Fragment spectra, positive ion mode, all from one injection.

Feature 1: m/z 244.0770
57.0339 (2%); 70.0290 (2%); 70.0653 (15%) = C4H8N+; 72.0810 (5%) = C4H10N+; 73.0286 (6%) = C3H5O2+; 83.0604 (1%); 84.0444 (8%) = C4H6NO+; 84.0808 (18%) = C5H10N+; 85.0284 (2%); 86.0600 (6%) = C4H8NO+; 97.0284 (2%); 100.0755 (2%); 101.1073 (1%); 102.0548 (1%); 110.0711 (2%); 112.0504 (100%); 113.0538 (5%); 114.0912 (1%); 116.0704 (19%) = C5H10NO2+; 118.0860 (2%); 126.0218 (1%); 129.1020 (4%); 130.0861 (2%); 132.0653 (3%); 143.0188 (3%); 147.1126 (1%); 152.0704 (3%); 161.0290 (2%); 181.0967 (3%); 198.1238 (2%); 203.0369 (1%); 209.0918 (3%); 226.0685 (4%); 226.1187 (5%); 227.1023 (13%); 244.0785 (23%) = C8H15NNaO6+ (precursor)
Which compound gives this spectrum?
C8H15NNaO6+; most likely C8H15NO6 as [M+Na]+. No structure assigned. Class: Organooxygen compounds. RT 0.3 min.
Structure candidates for C8H15NO6 [M+Na]+, most likely first: N-acetylglucosamine, CC(=O)NC1C(O)OC(CO)C(O)C1O: 25%; CN(C=O)C1C(O)OC(CO)C(O)C1O: 14%; N-Acetyl-D-Mannosamine, CC(=O)NC(C=O)C(O)C(O)C(O)CO: 9%; none of these: 52%

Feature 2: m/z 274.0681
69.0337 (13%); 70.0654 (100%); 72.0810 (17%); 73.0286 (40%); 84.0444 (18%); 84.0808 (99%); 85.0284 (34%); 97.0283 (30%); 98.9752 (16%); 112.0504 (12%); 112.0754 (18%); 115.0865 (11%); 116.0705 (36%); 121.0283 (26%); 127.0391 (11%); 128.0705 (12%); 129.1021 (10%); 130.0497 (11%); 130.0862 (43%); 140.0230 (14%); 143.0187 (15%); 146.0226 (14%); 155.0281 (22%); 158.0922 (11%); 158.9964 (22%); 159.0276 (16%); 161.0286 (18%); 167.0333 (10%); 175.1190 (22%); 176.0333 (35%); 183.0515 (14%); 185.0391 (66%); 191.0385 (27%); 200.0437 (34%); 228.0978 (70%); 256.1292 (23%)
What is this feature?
By mass alone: 130.0497 C5H8NO3+, 116.0705 C5H10NO2+, 115.0865 C5H11N2O+, 85.0284 C4H5O2+, 84.0808 C5H10N+, 84.0444 C4H6NO+, 73.0286 C3H5O2+, 72.0810 C4H10N+, 70.0654 C4H8N+. No confident formula. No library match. RT 0.3 min.

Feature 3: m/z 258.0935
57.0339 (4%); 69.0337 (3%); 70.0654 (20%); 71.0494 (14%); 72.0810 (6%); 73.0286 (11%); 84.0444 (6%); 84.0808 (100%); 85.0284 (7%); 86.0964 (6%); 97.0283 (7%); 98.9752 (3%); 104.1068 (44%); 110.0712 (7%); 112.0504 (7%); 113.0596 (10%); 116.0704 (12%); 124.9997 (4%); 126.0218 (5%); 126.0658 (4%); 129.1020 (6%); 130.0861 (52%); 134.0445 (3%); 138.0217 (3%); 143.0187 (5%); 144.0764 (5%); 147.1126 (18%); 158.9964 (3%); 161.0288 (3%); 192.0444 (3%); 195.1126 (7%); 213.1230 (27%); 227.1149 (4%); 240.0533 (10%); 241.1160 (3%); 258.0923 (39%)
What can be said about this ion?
By mass alone: 116.0704 C5H10NO2+, 104.1068 C5H14NO+, 86.0964 C5H12N+, 85.0284 C4H5O2+, 84.0808 C5H10N+, 84.0444 C4H6NO+, 73.0286 C3H5O2+, 72.0810 C4H10N+, 70.0654 C4H8N+. No confident formula. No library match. RT 0.3 min.

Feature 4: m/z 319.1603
60.0560 (7%); 70.0654 (61%) = C4H8N+; 72.0810 (10%) = C4H10N+; 73.0286 (7%) = C3H5O2+; 84.0444 (6%) = C4H6NO+; 84.0808 (28%) = C5H10N+; 85.0284 (5%) = C4H5O2+; 97.0284 (5%) = C5H5O2+; 98.0599 (5%) = C5H8NO+; 102.0549 (4%) = C4H8NO2+; 110.0712 (14%) = C5H8N3+; 112.0868 (6%) = C5H10N3+; 115.0865 (6%) = C5H11N2O+; 116.0705 (38%) = C5H10NO2+; 126.0218 (12%); 128.0704 (6%) = C6H10NO2+; 129.1020 (5%) = C6H13N2O+; 130.0497 (4%) = C5H8NO3+; 130.0862 (10%) = C6H12NO2+; 144.0654 (14%) = C6H10NO3+; 147.1126 (5%) = C6H15N2O2+; 156.0766 (9%) = C6H10N3O2+; 158.0923 (37%) = C6H12N3O2+; 159.0764 (9%) = C6H11N2O3+; 162.0760 (4%) = C6H12NO4+; 175.1189 (17%) = C6H15N4O2+; 185.0918 (4%) = C8H13N2O3+; 186.0879 (5%) = C7H12N3O3+; 200.0400 (5%); 204.0980 (20%) = C7H14N3O4+; 229.1311 (5%); 256.1290 (10%) = C11H18N3O4+ (loss of CH5NO2); 274.1393 (18%) = C11H20N3O5+ (loss of CH3NO); 301.1499 (30%) = C12H21N4O5+ (loss of H2O); 302.1339 (7%) = C12H20N3O6+ (loss of NH3); 319.1607 (100%) = C12H23N4O6+ (precursor)
Annotation?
C12H23N4O6+; most likely C12H22N4O6 as [M+H]+. No structure assigned. RT 0.3 min.

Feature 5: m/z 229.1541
58.0655 (2%); 60.0811 (4%) = C3H10N+; 69.0337 (4%) = C4H5O+; 70.0653 (27%) = C4H8N+; 72.0809 (3%) = C4H10N+; 73.0286 (3%) = C3H5O2+; 84.0443 (2%); 84.0808 (8%) = C5H10N+; 85.0284 (2%); 87.0552 (2%); 97.0283 (7%) = C5H5O2+; 100.0755 (47%) = C5H10NO+; 110.0711 (2%); 112.0504 (73%); 113.0345 (2%); 113.0537 (4%); 114.0550 (2%); 114.0661 (3%); 114.0911 (5%) = C6H12NO+; 116.0704 (12%) = C5H10NO2+; 124.0755 (2%); 125.0708 (2%); 132.0652 (2%); 142.0861 (16%) = C7H12NO2+ (loss of C4H9NO); 165.1019 (2%); 166.0980 (2%); 171.0760 (8%) = C7H11N2O3+ (loss of C4H10); 174.0945 (2%); 184.0124 (2%); 184.1084 (4%); 195.0760 (7%); 196.0601 (18%); 212.1075 (2%); 213.0860 (5%); 213.1595 (3%); 229.1543 (100%) = C11H21N2O3+ (precursor)
What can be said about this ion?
The ion is C11H21N2O3+. RT 0.3 min.
Structure candidates, most likely first: C[N+](C)(C)CCC(=O)N1CCCC1C(=O)O as [M]+ (in silico): 15%; Tmap, CC(C(=O)N1CCCC1C(=O)[O-])[N+](C)(C)C as [M]+: 4%; none of these: 81%

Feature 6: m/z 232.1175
70.0290 (7%) = C3H4NO+; 70.0654 (89%) = C4H8N+; 71.0494 (7%) = C4H7O+; 72.0810 (77%) = C4H10N+; 84.0808 (36%) = C5H10N+; 86.0964 (34%) = C5H12N+; 88.0393 (14%) = C3H6NO2+; 100.0756 (14%) = C5H10NO+; 101.0232 (18%) = C4H5O3+; 101.0596 (6%) = C5H9O2+; 112.0755 (7%) = C6H10NO+; 115.0865 (100%); 116.0705 (68%) = C5H10NO2+; 126.0912 (7%) = C7H12NO+; 128.0703 (16%) = C6H10NO2+; 130.0861 (12%) = C6H12NO2+; 131.0576 (10%); 132.0655 (6%) = C5H10NO3+; 143.0189 (6%); 152.0706 (8%) = C8H10NO2+ (loss of C2H8O3); 168.1017 (16%) = C9H14NO2+ (loss of CH2O2 + H2O); 169.0960 (8%); 170.0809 (12%) = C8H12NO3+ (loss of C2H6O2); 171.0762 (10%); 185.0918 (6%); 186.1122 (51%) = C9H16NO3+ (loss of CH2O2); 196.0603 (20%); 196.0965 (13%) = C10H14NO3+ (loss of 2 H2O); 197.0656 (7%); 197.0917 (83%); 198.0761 (9%) = C9H12NO4+ (loss of CH6O); 204.1226 (7%) = C9H18NO4+ (loss of CO); 214.1071 (26%) = C10H16NO4+ (loss of H2O); 215.1017 (11%); 216.0866 (10%) = C9H14NO5+ (loss of CH4); 232.1178 (54%) = C10H18NO5+ (precursor)
Identity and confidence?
C10H18NO5+; most likely C10H17NO5 as [M+H]+. No structure assigned. Class: Carboxylic acids and derivatives. RT 0.3 min.

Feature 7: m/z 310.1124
60.0448 (27%) = C2H6NO+; 70.0653 (11%) = C4H8N+; 84.0444 (21%) = C4H6NO+; 84.0808 (80%) = C5H10N+; 85.0284 (18%) = C4H5O2+; 97.0284 (14%) = C5H5O2+; 103.0389 (19%) = C4H7O3+; 110.0599 (15%) = C6H8NO+; 112.0391 (28%) = C5H6NO2+; 116.0704 (14%) = C5H10NO2+; 121.0282 (100%) = C7H5O2+; 123.0439 (14%) = C7H7O2+; 126.0548 (20%) = C6H8NO2+; 128.0704 (28%) = C6H10NO2+; 130.0497 (32%) = C5H8NO3+; 130.0861 (43%) = C6H12NO2+; 136.0392 (13%) = C7H6NO2+; 150.0549 (19%) = C8H8NO2+; 151.0389 (24%) = C8H7O3+; 154.0497 (21%) = C7H8NO3+; 166.0497 (14%) = C8H8NO3+; 167.0338 (74%) = C8H7O4+; 172.0602 (22%) = C7H10NO4+; 178.0497 (13%) = C9H8NO3+; 179.0337 (32%) = C9H7O4+; 196.0602 (23%) = C9H10NO4+; 197.0443 (53%) = C9H9O5+; 214.0710 (19%) = C9H12NO5+ (loss of C2H8O4); 215.0551 (15%) = C9H11O6+ (loss of C2H9NO3); 225.1229 (16%); 226.0708 (16%) = C10H12NO5+ (loss of CH8O4); 232.0814 (21%) = C9H14NO6+ (loss of C2H6O3); 256.0810 (15%) = C11H14NO6+ (loss of 3 H2O); 274.0914 (92%) = C11H16NO7+ (loss of 2 H2O); 275.0948 (13%); 292.1021 (34%) = C11H18NO8+ (loss of H2O)
Annotation?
Tentatively N-acetylneuraminate, CC(=O)NC1C(O)CC(O)(C(=O)O)OC1C(O)C(O)CO (C11H19NO9, [M+H]+). Class: Organooxygen compounds. RT 0.3 min.
Structure candidates for C11H19NO9 [M+H]+, most likely first: N-acetylneuraminate, CC(=O)NC1C(O)CC(O)(C(=O)O)OC1C(O)C(O)CO: 66%; Aceneuramic acid, CC(=O)NC(C(O)CC(=O)C(=O)O)C(O)C(O)C(O)CO: 6%; none of these: 28%

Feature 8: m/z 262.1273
70.0290 (9%) = C3H4NO+; 70.0654 (29%) = C4H8N+; 72.0810 (30%) = C4H10N+; 81.0336 (7%) = C5H5O+; 84.0444 (14%) = C4H6NO+; 84.0808 (100%) = C5H10N+; 85.0284 (14%) = C4H5O2+; 85.0841 (8%); 86.0964 (14%) = C5H12N+; 88.0393 (10%) = C3H6NO2+; 97.0284 (14%) = C5H5O2+; 100.0756 (7%) = C5H10NO+; 102.0549 (13%) = C4H8NO2+; 112.0755 (18%) = C6H10NO+; 114.0913 (50%) = C6H12NO+; 116.0705 (13%) = C5H10NO2+; 118.0861 (17%) = C5H12NO2+; 128.0705 (11%) = C6H10NO2+; 129.1020 (9%); 130.0498 (18%) = C5H8NO3+; 130.0862 (39%) = C6H12NO2+; 134.0447 (7%) = C4H8NO4+; 147.1127 (17%); 148.0604 (9%) = C5H10NO4+; 150.0912 (23%) = C9H12NO+; 154.0861 (12%) = C8H12NO2+; 182.0810 (20%) = C9H12NO3+ (loss of C2H8O3); 196.0967 (10%) = C10H14NO3+ (loss of CH6O3); 198.1112 (8%) = C10H16NO3+ (loss of CH2O2 + H2O); 199.1072 (16%); 200.0915 (31%) = C9H14NO4+ (loss of C2H6O2); 209.1283 (87%); 216.1225 (27%) = C10H18NO4+ (loss of CH2O2); 244.1171 (32%) = C11H18NO5+ (loss of H2O); 245.1158 (8%); 262.1273 (40%) = C11H20NO6+ (precursor)
Which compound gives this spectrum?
The ion is C11H20NO6+. Class: Carboxylic acids and derivatives. A better scan would help confirm this. RT 0.3 min.

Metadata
Sample origin: Mus musculus
MS platform: Q Exactive
Strain: C57BL/6N
Material: feces
Method: C18 UHPLC, Q Exactive, positive mode
Dataset: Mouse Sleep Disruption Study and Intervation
Tags: Sleep Disruption
